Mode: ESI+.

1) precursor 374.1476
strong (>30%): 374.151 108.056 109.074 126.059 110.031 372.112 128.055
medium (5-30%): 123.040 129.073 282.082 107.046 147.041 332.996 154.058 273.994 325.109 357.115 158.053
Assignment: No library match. No confident formula. Eluted at 2.2 min.

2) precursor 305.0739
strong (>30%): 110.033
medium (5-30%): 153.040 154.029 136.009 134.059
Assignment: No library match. Ranked ion formulas (unconfirmed): C9H13N4O8+ (score 0.12, explains 65%). Eluted at 2.7 min.

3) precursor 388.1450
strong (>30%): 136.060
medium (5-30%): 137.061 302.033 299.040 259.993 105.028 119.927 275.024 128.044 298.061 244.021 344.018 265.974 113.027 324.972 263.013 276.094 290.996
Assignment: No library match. No confident formula. Eluted at 2.7 min.

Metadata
Sample origin: Bacillus
MS platform: micrOTOF-Q II
Medium: A1 liquid medium
Method: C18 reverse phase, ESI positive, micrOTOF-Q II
Setting: marine, Antarctica
Material: bacterial culture extract
Extract: ethyl acetate
Insecticidal activity class: C
Dataset: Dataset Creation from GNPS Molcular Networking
